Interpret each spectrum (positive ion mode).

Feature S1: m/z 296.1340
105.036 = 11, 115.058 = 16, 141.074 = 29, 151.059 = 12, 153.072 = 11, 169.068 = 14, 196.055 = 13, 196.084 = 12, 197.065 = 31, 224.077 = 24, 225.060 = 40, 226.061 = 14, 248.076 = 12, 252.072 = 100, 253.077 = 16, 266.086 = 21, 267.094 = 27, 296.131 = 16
Tentative formulas, best first: C15H22NO3S+ (score 0.51, explains 62%). Top candidate: [M+H]+ of C15H21NO3S. If C15H22NO3S+: fragment formulas: 266.086 C13H16NO3S+, 252.072 C12H14NO3S+, 248.076 C13H14NO2S+, 225.060 C11H13O3S+, 197.065 C10H13O2S+, 151.059 C9H11S+, 141.074 C8H13S+, 115.058 C6H11S+. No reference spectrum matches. It comes off at 9.0 min.

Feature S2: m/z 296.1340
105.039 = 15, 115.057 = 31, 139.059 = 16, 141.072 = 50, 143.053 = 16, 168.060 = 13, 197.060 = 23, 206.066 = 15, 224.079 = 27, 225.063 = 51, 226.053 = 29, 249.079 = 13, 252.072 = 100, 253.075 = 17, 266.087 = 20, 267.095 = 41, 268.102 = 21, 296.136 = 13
Neutral losses: C2H4 to 268.102. No formula scored well. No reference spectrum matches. It comes off at 9.1 min.

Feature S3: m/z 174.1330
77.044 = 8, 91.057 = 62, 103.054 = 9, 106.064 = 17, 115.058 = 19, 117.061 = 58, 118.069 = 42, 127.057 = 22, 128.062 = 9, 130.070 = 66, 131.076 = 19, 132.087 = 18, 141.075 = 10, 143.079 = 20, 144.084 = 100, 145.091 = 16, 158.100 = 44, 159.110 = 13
Neutral losses: C4H8 to 118.069, C3H9N to 115.058. No formula scored well. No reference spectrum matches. It comes off at 9.1 min.

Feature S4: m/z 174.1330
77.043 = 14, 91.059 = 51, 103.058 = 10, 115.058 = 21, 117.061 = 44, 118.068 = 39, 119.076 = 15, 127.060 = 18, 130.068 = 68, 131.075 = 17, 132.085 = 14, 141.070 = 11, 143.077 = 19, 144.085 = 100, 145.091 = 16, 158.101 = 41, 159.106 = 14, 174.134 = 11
Neutral losses: C3H6 to 132.085, C3H9N to 115.058. No formula scored well. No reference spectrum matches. It comes off at 9.1 min.

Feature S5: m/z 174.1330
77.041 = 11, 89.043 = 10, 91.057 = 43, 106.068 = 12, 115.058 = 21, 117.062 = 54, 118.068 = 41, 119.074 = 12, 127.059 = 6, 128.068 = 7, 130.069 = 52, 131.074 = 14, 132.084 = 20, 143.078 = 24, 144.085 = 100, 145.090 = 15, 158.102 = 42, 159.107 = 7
Neutral losses: C3H9N to 115.058. Tentative formulas, best first: C9H20NS+ (score 0.26, explains 35%). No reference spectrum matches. It comes off at 9.2 min.

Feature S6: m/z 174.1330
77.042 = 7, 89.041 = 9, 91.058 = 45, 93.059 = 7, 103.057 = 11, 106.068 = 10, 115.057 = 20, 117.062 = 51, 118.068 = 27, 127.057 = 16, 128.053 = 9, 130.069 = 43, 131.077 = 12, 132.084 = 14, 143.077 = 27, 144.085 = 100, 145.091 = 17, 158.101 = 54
Neutral losses: C3H6 to 132.084. Tentative formulas, best first: C9H20NS+ (score 0.46, explains 58%). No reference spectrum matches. It comes off at 9.2 min.

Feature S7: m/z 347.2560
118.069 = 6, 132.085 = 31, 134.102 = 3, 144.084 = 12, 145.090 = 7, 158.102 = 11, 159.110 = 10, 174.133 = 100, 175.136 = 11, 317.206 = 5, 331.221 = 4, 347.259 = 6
The ion at 174.133 would be the monomer if this is a proton-bound dimer. Tentative formulas, best first: C21H35N2S+ (score 0.09, explains 53%). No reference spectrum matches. It comes off at 9.2 min.

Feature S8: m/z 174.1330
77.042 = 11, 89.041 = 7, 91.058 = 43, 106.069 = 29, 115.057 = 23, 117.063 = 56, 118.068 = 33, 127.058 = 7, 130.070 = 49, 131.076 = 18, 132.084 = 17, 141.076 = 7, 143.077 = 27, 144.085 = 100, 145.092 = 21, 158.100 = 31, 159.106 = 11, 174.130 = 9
Neutral losses: C5H8 to 106.069. No formula scored well. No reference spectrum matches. It comes off at 9.2 min.

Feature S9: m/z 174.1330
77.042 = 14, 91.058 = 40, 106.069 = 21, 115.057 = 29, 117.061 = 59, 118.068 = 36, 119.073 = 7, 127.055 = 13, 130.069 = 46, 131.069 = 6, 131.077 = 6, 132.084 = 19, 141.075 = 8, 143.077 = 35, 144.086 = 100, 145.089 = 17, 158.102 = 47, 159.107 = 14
Neutral losses: C3H6 to 132.084, C5H8 to 106.069. No formula scored well. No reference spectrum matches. It comes off at 9.2 min.

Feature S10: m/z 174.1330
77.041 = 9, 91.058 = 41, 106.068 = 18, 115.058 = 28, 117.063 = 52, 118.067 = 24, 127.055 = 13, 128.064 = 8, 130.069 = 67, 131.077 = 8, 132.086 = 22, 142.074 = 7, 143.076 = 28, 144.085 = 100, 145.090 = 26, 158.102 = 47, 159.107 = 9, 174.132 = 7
Neutral losses: C3H6 to 132.086, C3H9N to 115.058. No formula scored well. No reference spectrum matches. It comes off at 9.2 min.

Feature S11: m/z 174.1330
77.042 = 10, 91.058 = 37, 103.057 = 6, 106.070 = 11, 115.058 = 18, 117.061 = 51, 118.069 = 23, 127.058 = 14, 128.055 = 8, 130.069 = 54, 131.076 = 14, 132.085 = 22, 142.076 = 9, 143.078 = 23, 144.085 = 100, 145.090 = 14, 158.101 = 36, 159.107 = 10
Neutral losses: C3H6 to 132.085, C4H8 to 118.069, C3H9N to 115.058, C5H8 to 106.070. Tentative formulas, best first: C9H20NS+ (score 0.48, explains 66%). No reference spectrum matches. It comes off at 9.2 min.

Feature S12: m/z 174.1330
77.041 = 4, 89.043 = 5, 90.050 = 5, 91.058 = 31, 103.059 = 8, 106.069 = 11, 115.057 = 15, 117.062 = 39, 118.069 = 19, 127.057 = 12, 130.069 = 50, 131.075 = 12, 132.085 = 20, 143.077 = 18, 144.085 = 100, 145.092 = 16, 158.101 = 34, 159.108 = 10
Neutral losses: C3H6 to 132.085, C4H8 to 118.069, C5H8 to 106.069. Tentative formulas, best first: C9H20NS+ (score 0.46, explains 71%). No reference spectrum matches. It comes off at 9.3 min.

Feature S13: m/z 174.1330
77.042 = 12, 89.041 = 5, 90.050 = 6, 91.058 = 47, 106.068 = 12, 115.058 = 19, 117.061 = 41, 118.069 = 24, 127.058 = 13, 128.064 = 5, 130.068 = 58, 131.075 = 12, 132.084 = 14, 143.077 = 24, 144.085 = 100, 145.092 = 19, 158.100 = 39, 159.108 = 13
Neutral losses: C3H6 to 132.084, C4H8 to 118.069, C3H9N to 115.058. No formula scored well. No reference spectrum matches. It comes off at 9.3 min.

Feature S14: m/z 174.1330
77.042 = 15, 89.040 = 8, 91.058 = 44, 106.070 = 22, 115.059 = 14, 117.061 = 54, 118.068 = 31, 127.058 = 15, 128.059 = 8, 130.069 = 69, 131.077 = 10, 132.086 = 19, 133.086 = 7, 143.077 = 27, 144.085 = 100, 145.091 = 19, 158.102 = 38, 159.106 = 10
Neutral losses: C3H6 to 132.086, C3H9N to 115.059, C5H8 to 106.070. Tentative formulas, best first: C9H20NS+ (score 0.44, explains 58%). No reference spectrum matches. It comes off at 9.3 min.

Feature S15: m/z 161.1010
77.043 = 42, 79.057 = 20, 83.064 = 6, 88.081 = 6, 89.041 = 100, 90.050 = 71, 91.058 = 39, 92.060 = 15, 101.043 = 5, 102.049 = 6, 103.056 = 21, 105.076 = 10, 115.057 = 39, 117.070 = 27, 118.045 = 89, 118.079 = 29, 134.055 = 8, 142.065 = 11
Ion formula probably C8H17OS+. It comes off at 9.3 min.

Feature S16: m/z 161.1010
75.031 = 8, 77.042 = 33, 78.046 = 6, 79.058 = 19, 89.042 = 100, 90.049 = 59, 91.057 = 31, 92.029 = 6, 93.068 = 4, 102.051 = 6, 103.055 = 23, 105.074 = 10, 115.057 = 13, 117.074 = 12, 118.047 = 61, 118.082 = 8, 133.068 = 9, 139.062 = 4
Ion formula probably C8H17OS+. Estimated probability 0.59. It comes off at 9.3 min.
Assigned peaks: 77.042 C3H9S+ (loss of C5H8O); 89.042 C4H9S+ (loss of C4H8O); 91.057 C4H11S+ (loss of C4H6O); 105.074 C5H13S+ (loss of C3H4O); 117.074 C6H13S+ (loss of C2H4O)

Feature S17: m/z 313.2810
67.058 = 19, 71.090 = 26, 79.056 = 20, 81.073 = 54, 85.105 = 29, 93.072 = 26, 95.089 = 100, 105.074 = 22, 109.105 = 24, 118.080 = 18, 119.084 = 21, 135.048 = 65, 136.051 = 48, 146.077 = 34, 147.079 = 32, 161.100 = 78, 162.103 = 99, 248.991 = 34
No formula scored well. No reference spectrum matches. It comes off at 9.4 min.

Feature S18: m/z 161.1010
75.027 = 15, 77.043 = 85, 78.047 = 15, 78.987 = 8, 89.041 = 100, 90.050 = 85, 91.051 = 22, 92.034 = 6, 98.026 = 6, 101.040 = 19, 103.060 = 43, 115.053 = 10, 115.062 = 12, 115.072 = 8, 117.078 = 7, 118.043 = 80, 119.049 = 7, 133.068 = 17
Ion formula probably C8H17OS+. It comes off at 9.4 min.

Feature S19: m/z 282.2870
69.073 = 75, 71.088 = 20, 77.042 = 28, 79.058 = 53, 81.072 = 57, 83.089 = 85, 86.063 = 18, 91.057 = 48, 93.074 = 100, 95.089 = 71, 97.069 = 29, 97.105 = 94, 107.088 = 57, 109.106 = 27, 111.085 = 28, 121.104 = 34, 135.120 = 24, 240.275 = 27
Neutral losses: C2H2O to 240.275. No formula scored well. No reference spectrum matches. It comes off at 9.4 min.

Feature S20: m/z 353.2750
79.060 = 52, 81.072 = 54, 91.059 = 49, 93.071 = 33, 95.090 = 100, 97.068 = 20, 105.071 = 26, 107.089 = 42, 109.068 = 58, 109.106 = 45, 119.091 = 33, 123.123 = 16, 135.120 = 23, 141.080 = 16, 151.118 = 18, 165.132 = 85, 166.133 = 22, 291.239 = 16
Low-mass fragments fit 93.071 C7H9+. No formula scored well. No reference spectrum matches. It comes off at 9.4 min.

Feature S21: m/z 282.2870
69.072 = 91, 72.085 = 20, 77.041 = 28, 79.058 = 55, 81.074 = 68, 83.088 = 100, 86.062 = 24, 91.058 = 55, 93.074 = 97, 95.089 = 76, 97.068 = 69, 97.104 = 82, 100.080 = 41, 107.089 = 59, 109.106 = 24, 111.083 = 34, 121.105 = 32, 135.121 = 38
No formula scored well. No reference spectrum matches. It comes off at 9.4 min.

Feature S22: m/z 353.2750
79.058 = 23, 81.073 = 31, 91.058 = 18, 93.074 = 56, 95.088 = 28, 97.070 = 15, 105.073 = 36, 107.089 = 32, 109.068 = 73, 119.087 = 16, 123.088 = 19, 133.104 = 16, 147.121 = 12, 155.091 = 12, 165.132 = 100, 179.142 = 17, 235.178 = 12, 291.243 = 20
No formula scored well. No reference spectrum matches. It comes off at 9.4 min.

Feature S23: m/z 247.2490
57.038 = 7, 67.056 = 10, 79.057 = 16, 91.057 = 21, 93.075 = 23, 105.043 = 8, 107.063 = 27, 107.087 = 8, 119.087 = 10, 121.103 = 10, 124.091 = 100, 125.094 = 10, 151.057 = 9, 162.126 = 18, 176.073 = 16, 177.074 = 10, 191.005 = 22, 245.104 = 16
No formula scored well. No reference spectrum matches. It comes off at 9.4 min.

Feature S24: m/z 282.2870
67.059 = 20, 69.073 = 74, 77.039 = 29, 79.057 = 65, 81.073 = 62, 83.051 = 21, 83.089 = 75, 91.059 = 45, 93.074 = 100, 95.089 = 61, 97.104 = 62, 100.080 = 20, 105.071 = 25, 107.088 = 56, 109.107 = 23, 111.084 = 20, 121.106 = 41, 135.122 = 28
Low-mass fragments fit 77.039 C6H5+. No formula scored well. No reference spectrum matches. It comes off at 9.4 min.

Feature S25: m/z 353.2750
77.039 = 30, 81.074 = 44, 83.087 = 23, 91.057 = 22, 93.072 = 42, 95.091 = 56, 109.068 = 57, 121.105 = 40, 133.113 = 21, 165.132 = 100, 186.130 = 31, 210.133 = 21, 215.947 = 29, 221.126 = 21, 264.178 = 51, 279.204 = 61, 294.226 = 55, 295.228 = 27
Low-mass fragments fit 77.039 C6H5+. No formula scored well. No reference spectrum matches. It comes off at 9.5 min.

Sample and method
Source: Gaeumannomyces graminis
Acquired on: Xevo G2 Q-Tof
Preparation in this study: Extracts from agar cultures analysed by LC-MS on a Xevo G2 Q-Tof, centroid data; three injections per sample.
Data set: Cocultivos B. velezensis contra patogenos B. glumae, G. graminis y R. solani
